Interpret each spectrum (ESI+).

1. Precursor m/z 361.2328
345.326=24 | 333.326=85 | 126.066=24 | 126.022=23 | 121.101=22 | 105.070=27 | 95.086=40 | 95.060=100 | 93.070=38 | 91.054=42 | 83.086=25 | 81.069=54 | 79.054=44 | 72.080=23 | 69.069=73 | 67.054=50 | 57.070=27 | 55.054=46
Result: By mass alone: 126.066 C5H8N3O+, 121.101 C9H13+, 95.086 C7H11+, 95.060 C5H7N2+, 93.070 C7H9+, 91.054 C7H7+, 83.086 C6H11+, 81.069 C6H9+, 79.054 C6H7+, 72.080 C4H10N+, 69.069 C5H9+, 67.054 C5H7+, 57.070 C4H9+, 55.054 C4H7+. No confident formula. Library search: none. Observed at 9.6 min.

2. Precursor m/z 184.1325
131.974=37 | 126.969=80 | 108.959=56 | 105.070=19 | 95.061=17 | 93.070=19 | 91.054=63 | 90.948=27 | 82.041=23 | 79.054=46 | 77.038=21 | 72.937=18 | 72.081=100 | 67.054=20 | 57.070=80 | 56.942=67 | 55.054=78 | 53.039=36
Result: C10H18NO2+; most likely C10H17NO2 as [M+H]+. No structure assigned. Observed at 5.9 min.
Peaks:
105.070 = C8H9+
93.070 = C7H9+
91.054 = C7H7+
79.054 = C6H7+
77.038 = C6H5+
72.081 = C4H10N+
67.054 = C5H7+
57.070 = C4H9+
55.054 = C4H7+
53.039 = C4H5+

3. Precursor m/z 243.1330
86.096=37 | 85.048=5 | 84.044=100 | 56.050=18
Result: Best ion formula, uncertain: C11H19N2O4+. Likely class: Carboxylic acids and derivatives. Observed at 5.5 min.
Peaks:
86.096 = C5H12N+
84.044 = C4H6NO+
56.050 = C3H6N+
Ranked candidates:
Pyroglutamylleucine, CC(C)CC(NC(=O)C1CCC(=O)N1)C(=O)O as [M+H]+ 15%
CC(C)CC1NC(=O)C(CCC(=O)O)NC1=O as [M+H]+ 4%
Glu-Leu, CC(C)CC(NC(=O)C(N)CCC(=O)O)C(=O)O as [M+H-H2O]+ 3%
other 78%

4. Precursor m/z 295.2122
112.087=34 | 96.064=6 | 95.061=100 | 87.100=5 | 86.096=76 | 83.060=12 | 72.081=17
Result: By mass alone: 95.061 C5H7N2+, 86.096 C5H12N+, 83.060 C4H7N2+, 72.081 C4H10N+. No confident formula. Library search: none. Observed at 5.4 min.

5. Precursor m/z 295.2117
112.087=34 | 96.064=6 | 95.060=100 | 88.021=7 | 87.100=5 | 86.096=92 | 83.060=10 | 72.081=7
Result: By mass alone: 95.060 C5H7N2+, 86.096 C5H12N+, 83.060 C4H7N2+, 72.081 C4H10N+. Tentative formulas, best first: C15H27N4O2+, score 0.09. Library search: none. Observed at 5.4 min.

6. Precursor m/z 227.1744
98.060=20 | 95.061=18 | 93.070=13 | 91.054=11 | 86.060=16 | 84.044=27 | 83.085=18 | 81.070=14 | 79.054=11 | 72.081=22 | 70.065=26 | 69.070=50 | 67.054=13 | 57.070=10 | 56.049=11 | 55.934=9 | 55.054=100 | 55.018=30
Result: Best ion formula, uncertain: C12H23N2O2+. Observed at 5.8 min.
Peaks:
98.060 = C5H8NO+
95.061 = C5H7N2+
93.070 = C7H9+
91.054 = C7H7+
86.060 = C4H8NO+
84.044 = C4H6NO+
83.085 = C6H11+
81.070 = C6H9+
79.054 = C6H7+
72.081 = C4H10N+
70.065 = C4H8N+
69.070 = C5H9+
67.054 = C5H7+
57.070 = C4H9+
56.049 = C3H6N+
55.054 = C4H7+
55.018 = C3H3O+

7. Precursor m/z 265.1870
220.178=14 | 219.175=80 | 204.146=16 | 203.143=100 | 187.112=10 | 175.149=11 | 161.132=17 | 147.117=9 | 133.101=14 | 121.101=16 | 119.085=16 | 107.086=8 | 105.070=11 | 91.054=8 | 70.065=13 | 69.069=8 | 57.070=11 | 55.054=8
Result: Composition C13H26N2NaO2+; not identified further. This ion alone may not settle the call. Some main peaks are unassigned, so the spectrum may be mixed. Observed at 7.2 min.

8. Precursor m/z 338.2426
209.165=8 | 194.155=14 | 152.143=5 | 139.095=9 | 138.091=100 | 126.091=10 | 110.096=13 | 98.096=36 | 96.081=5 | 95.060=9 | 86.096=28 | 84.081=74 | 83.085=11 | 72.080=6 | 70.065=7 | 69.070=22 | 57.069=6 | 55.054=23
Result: By mass alone: 138.091 C8H12NO+, 126.091 C7H12NO+, 110.096 C7H12N+, 98.096 C6H12N+, 95.060 C5H7N2+, 86.096 C5H12N+, 84.081 C5H10N+, 83.085 C6H11+, 72.080 C4H10N+, 70.065 C4H8N+, 69.070 C5H9+, 57.069 C4H9+, 55.054 C4H7+. Tentative formulas, best first: C18H32N3O3+, score 0.09. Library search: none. Observed at 6.8 min.

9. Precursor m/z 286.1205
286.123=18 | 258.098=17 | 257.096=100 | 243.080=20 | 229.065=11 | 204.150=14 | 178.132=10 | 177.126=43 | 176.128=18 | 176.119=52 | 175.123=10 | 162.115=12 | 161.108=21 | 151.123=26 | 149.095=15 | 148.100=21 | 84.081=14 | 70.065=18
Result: Tentative formulas, best first: C12H20N3O3S+, score 0.74. If right, neutral C12H19N3O3S, [M+H]+. Assuming C12H20N3O3S+: main product ions: 257.096 C11H17N2O3S+, 243.080 C10H15N2O3S+, 204.150 C12H18N3+, 176.128 C8H18NO3+, 176.119 C10H14N3+, 175.123 C11H15N2+, 161.108 C10H13N2+, 151.123 C9H15N2+, 84.081 C5H10N+, 70.065 C4H8N+. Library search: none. Observed at 4.7 min.

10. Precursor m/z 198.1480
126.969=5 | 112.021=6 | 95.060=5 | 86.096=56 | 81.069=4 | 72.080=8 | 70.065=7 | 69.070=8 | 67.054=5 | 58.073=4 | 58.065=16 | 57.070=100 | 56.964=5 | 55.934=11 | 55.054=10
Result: Best ion formula, uncertain: C11H20NO2+. This scan alone may not settle the call. Observed at 6.5 min.
Peaks:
81.069 = C6H9+
69.070 = C5H9+
67.054 = C5H7+
57.070 = C4H9+
55.054 = C4H7+

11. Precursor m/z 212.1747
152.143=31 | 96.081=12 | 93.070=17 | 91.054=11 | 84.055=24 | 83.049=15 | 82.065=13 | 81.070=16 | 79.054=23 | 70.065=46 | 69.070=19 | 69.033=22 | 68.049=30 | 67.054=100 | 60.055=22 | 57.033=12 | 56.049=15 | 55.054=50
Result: Tentatively 6-epi-monanchorin, CCCCCC1OC2CCC1NC(=N)N2 or a related isomer (C11H21N3O, [M+H]+). Observed at 6.3 min.
Peaks:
152.143 = C10H18N+
96.081 = C6H10N+
93.070 = C7H9+
91.054 = C7H7+
84.055 = C3H6N3+
83.049 = C5H7O+
82.065 = C5H8N+
81.070 = C6H9+
79.054 = C6H7+
70.065 = C4H8N+
69.070 = C5H9+
69.033 = C4H5O+
68.049 = C4H6N+
67.054 = C5H7+
57.033 = C3H5O+
56.049 = C3H6N+
55.054 = C4H7+
Ranked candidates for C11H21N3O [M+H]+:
6-epi-monanchorin, CCCCCC1OC2CCC1NC(=N)N2 26%
5-pentyl-9-oxa-2,4-diazabicyclo[4.2.1]non-2-en-3-amine, CCCCCC1N=C(N)NC2CCC1O2 9%
other 65%

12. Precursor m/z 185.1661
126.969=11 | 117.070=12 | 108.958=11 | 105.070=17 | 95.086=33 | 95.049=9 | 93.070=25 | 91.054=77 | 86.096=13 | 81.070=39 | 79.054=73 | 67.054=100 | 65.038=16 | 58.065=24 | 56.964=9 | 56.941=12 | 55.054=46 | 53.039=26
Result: By mass alone: 95.086 C7H11+, 86.096 C5H12N+, 81.070 C6H9+, 67.054 C5H7+, 58.065 C3H8N+, 55.054 C4H7+, 53.039 C4H5+. No confident formula. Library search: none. Observed at 6.8 min.

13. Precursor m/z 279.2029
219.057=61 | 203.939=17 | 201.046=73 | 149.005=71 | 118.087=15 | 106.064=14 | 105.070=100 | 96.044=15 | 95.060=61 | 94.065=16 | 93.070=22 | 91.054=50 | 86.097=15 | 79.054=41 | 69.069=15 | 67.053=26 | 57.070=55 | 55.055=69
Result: Best ion formula, uncertain: C14H28N2NaO2+. This ion alone may not settle the call. Observed at 7.7 min.
Peaks:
118.087 = C5H12NO2+
106.064 = C7H8N+
105.070 = C8H9+
96.044 = C5H6NO+
95.060 = C5H7N2+
94.065 = C6H8N+
93.070 = C7H9+
91.054 = C7H7+
86.097 = C5H12N+
79.054 = C6H7+
69.069 = C5H9+
67.053 = C5H7+
57.070 = C4H9+
55.055 = C4H7+

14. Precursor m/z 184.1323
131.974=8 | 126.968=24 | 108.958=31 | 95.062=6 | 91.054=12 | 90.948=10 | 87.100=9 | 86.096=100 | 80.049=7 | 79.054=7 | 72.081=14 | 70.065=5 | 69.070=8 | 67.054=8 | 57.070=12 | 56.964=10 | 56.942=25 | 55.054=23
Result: Best ion formula, uncertain: C10H18NO2+. Observed at 6.1 min.
Peaks:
91.054 = C7H7+
86.096 = C5H12N+
80.049 = C5H6N+
79.054 = C6H7+
72.081 = C4H10N+
70.065 = C4H8N+
69.070 = C5H9+
67.054 = C5H7+
57.070 = C4H9+
55.054 = C4H7+

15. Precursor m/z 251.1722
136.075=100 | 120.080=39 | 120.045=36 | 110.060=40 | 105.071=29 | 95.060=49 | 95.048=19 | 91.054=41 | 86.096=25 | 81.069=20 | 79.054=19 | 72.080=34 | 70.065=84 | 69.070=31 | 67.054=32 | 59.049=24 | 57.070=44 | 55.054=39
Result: Best ion formula, uncertain: C12H24N2NaO2+. This ion alone may not settle the call. Observed at 6.8 min.
Peaks:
136.075 = C8H10NO+
120.080 = C8H10N+
110.060 = C6H8NO+
95.060 = C5H7N2+
95.048 = C6H7O+
91.054 = C7H7+
86.096 = C5H12N+
81.069 = C6H9+
79.054 = C6H7+
72.080 = C4H10N+
70.065 = C4H8N+
69.070 = C5H9+
67.054 = C5H7+
59.049 = C3H7O+
57.070 = C4H9+
55.054 = C4H7+

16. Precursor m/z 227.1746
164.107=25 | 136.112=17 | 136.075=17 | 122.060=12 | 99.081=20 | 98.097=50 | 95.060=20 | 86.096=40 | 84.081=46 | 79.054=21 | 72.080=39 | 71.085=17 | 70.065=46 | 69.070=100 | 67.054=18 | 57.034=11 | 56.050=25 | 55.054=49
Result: Mass differences fit C3H9NO2 to 136.112. By mass alone: 136.112 C9H14N+, 99.081 C6H11O+, 98.097 C6H12N+, 95.060 C5H7N2+, 86.096 C5H12N+, 84.081 C5H10N+, 79.054 C6H7+, 72.080 C4H10N+, 71.085 C5H11+, 70.065 C4H8N+, 69.070 C5H9+, 67.054 C5H7+, 57.034 C3H5O+, 56.050 C3H6N+, 55.054 C4H7+. Tentative formulas, best first: C12H23N2O2+, score 0.46. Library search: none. Observed at 5.0 min.

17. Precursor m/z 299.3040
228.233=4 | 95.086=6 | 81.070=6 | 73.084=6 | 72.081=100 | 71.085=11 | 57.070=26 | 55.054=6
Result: C18H39N2O+; most likely C18H38N2O as [M+H]+. No structure assigned. Likely class: Fatty Acyls. Observed at 8.4 min.
Peaks:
95.086 = C7H11+
81.070 = C6H9+
72.081 = C4H10N+
71.085 = C5H11+
57.070 = C4H9+
55.054 = C4H7+
Ranked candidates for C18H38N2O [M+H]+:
N-(4-aminobutyl)tetradecanamide, CCCCCCCCCCCCCC(=O)NCCCCN 30%
other 70%

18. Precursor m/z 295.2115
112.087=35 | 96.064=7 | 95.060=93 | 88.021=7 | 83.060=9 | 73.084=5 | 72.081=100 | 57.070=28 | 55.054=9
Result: By mass alone: 112.087 C5H10N3+, 95.060 C5H7N2+, 83.060 C4H7N2+, 72.081 C4H10N+, 57.070 C4H9+, 55.054 C4H7+. Tentative formulas, best first: C15H27N4O2+, score 0.09. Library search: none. Observed at 5.3 min.

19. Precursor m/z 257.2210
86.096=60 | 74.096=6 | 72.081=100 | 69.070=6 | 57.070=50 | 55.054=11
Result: C14H29N2O2+; most likely C14H28N2O2 as [M+H]+. No structure assigned. Likely class: Carboxylic acids and derivatives. Observed at 7.7 min.
Peaks:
86.096 = C5H12N+
74.096 = C4H12N+
72.081 = C4H10N+
69.070 = C5H9+
57.070 = C4H9+
55.054 = C4H7+

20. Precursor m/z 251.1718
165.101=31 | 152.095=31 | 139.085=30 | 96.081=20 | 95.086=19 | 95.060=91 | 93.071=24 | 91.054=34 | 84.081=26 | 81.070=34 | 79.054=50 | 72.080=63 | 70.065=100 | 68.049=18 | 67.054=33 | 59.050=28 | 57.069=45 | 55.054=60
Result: C12H24N2NaO2+; most likely C12H24N2O2 as [M+Na]+. No structure assigned. This ion alone may not settle the call. Observed at 6.7 min.
Peaks:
139.085 = C7H11N2O+
96.081 = C6H10N+
95.086 = C7H11+
95.060 = C5H7N2+
91.054 = C7H7+
84.081 = C5H10N+
81.070 = C6H9+
79.054 = C6H7+
72.080 = C4H10N+
70.065 = C4H8N+
68.049 = C4H6N+
67.054 = C5H7+
59.050 = C3H7O+
57.069 = C4H9+
55.054 = C4H7+

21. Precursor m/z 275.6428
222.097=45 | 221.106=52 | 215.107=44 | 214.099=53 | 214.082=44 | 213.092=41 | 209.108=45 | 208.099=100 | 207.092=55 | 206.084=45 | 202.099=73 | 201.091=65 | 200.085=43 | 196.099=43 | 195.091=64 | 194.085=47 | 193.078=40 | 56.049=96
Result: By mass alone: 56.049 C3H6N+. No confident formula. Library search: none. Observed at 9.4 min.

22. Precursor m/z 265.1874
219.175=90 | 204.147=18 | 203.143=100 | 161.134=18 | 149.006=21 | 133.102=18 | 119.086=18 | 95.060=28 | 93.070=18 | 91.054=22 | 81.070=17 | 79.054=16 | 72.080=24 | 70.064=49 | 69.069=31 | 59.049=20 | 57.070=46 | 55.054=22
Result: C13H26N2NaO2+; most likely C13H26N2O2 as [M+Na]+. No structure assigned. Likely class: Carboxylic acids and derivatives. This ion alone may not settle the call. Observed at 7.3 min.
Peaks:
133.102 = C10H13+
119.086 = C9H11+
95.060 = C5H7N2+
93.070 = C7H9+
91.054 = C7H7+
81.070 = C6H9+
79.054 = C6H7+
72.080 = C4H10N+
70.064 = C4H8N+
69.069 = C5H9+
59.049 = C3H7O+
57.070 = C4H9+
55.054 = C4H7+

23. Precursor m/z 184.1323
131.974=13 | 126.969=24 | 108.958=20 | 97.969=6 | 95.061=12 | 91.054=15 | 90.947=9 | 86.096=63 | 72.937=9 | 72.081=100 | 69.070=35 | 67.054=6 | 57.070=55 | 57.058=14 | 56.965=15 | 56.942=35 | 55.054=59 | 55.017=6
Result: C10H18NO2+; most likely C10H17NO2 as [M+H]+. No structure assigned. Observed at 6.0 min.
Peaks:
91.054 = C7H7+
86.096 = C5H12N+
72.081 = C4H10N+
69.070 = C5H9+
67.054 = C5H7+
57.070 = C4H9+
55.054 = C4H7+
55.017 = C3H3O+

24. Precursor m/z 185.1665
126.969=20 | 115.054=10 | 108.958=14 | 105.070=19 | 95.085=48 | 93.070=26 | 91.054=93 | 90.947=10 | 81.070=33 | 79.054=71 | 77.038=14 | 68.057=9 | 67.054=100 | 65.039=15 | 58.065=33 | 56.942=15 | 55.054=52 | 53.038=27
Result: By mass alone: 95.085 C7H11+, 81.070 C6H9+, 67.054 C5H7+, 58.065 C3H8N+, 55.054 C4H7+, 53.038 C4H5+. No confident formula. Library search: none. Observed at 6.8 min.

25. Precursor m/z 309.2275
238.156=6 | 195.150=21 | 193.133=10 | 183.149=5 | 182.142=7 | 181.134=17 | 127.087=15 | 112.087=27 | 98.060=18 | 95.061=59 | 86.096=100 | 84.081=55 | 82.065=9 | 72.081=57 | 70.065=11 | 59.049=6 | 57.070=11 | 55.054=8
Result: By mass alone: 127.087 C6H11N2O+, 98.060 C5H8NO+, 95.061 C5H7N2+, 86.096 C5H12N+, 84.081 C5H10N+, 82.065 C5H8N+, 72.081 C4H10N+, 70.065 C4H8N+, 59.049 C3H7O+, 57.070 C4H9+, 55.054 C4H7+. No confident formula. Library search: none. Observed at 5.6 min.

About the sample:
Organism or sample type: Scopalina hapalia
Study design: Crude dichloromethane-methanol extracts of the marine sponge Scopalina hapalia were analysed by LC-MS/MS for molecular networking and compound isolation. The runs are fractions or extracts of one sponge specimen.
Sample metadata: method: UHPLC-HRMS/MS positive mode; extract: dichloromethane-methanol (1:1) crude extract; material: marine sponge
Project: Scopalina crude extracts
MassIVE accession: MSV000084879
